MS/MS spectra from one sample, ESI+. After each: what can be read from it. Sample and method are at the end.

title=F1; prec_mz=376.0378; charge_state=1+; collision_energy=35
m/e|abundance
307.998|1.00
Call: [M+H]+ of C15H16Cl3N3O2, probably Prochloraz, CCCN(CCOc1c(Cl)cc(Cl)cc1Cl)C(=O)n1ccnc1. This scan alone may not settle the call. RT 27.3 min.
Peak assignments: 307.998 C12H13Cl3NO2+ (piece *C(=O)N(CCC)CCOc1c(Cl)cc(Cl)cc1Cl)
Ranked candidates for C15H16Cl3N3O2 [M+H]+: Prochloraz, CCCN(CCOc1c(Cl)cc(Cl)cc1Cl)C(=O)n1ccnc1, p=0.81 | other, p=0.19

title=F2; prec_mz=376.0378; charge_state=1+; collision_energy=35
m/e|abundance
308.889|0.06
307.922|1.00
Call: The ion is C15H17Cl3N3O2+. This scan alone may not settle the call. Much of the strong signal is not assigned to this ion. RT 27.5 min.

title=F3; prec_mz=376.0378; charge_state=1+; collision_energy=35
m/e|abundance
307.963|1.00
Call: The ion is C15H17Cl3N3O2+. This scan alone may not settle the call. Much of the strong signal is not assigned to this ion. RT 27.6 min.

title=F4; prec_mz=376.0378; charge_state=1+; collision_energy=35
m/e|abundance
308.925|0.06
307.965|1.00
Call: Tentatively Prochloraz, CCCN(CCOc1c(Cl)cc(Cl)cc1Cl)C(=O)n1ccnc1 (C15H16Cl3N3O2, [M+H]+). This scan alone may not settle the call. RT 27.6 min.
Ranked candidates for C15H16Cl3N3O2 [M+H]+: Prochloraz, CCCN(CCOc1c(Cl)cc(Cl)cc1Cl)C(=O)n1ccnc1, p=0.69 | other, p=0.31

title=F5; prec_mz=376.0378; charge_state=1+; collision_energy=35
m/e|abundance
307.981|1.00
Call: Ion formula probably C15H17Cl3N3O2+. This scan alone may not settle the call. RT 27.3 min.

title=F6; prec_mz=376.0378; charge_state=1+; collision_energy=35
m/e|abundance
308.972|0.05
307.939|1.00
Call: Ion formula probably C15H17Cl3N3O2+. This scan alone may not settle the call. Much of the strong signal is not assigned to this ion. RT 27.3 min.

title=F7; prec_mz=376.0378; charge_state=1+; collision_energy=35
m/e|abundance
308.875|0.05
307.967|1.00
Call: [M+H]+ of C15H16Cl3N3O2, probably Prochloraz, CCCN(CCOc1c(Cl)cc(Cl)cc1Cl)C(=O)n1ccnc1. This scan alone may not settle the call. RT 27.4 min.
Ranked candidates for C15H16Cl3N3O2 [M+H]+: Prochloraz, CCCN(CCOc1c(Cl)cc(Cl)cc1Cl)C(=O)n1ccnc1, p=0.83 | other, p=0.17

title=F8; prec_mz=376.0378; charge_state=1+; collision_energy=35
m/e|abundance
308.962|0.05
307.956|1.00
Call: The ion is C15H17Cl3N3O2+. This scan alone may not settle the call. Much of the strong signal is not assigned to this ion. RT 27.6 min.

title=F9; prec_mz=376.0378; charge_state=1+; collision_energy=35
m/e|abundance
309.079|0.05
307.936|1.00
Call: The ion is C15H17Cl3N3O2+. This scan alone may not settle the call. Much of the strong signal is not assigned to this ion. RT 27.5 min.

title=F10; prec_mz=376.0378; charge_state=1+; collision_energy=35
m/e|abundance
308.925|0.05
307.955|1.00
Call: The ion is C15H17Cl3N3O2+. This scan alone may not settle the call. Much of the strong signal is not assigned to this ion. RT 27.4 min.

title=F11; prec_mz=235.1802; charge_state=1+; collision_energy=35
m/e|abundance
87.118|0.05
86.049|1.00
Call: Ion formula probably C14H23N2O+. RT 27.5 min.
Peak assignments: 87.118 C6H15+

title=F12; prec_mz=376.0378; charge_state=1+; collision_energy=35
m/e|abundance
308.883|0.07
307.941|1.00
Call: Ion formula probably C15H17Cl3N3O2+. This scan alone may not settle the call. Much of the strong signal is not assigned to this ion. RT 27.3 min.

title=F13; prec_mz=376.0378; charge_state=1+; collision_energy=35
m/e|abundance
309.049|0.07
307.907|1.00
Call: The ion is C15H17Cl3N3O2+. This scan alone may not settle the call. Much of the strong signal is not assigned to this ion. RT 27.4 min.

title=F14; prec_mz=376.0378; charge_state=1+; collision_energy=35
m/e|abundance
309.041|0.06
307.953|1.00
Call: The ion is C15H17Cl3N3O2+. This scan alone may not settle the call. Much of the strong signal is not assigned to this ion. RT 27.5 min.

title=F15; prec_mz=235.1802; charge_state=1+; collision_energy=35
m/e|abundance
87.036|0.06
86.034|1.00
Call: Ion formula probably C14H23N2O+. Much of the strong signal is not assigned to this ion. RT 27.6 min.

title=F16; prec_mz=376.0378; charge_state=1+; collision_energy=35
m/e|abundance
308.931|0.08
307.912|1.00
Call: The ion is C15H17Cl3N3O2+. This scan alone may not settle the call. Much of the strong signal is not assigned to this ion. RT 27.5 min.

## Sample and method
Organism listed for the study: Cucurbita maxima
MS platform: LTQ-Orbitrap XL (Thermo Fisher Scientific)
Sample: isolate: KDRI2022_SE67_CM0001; tissue: fruit; organism: Cucurbita maxima; treatment: raw
Dataset: LC-MS analysis of boiled squash
Repository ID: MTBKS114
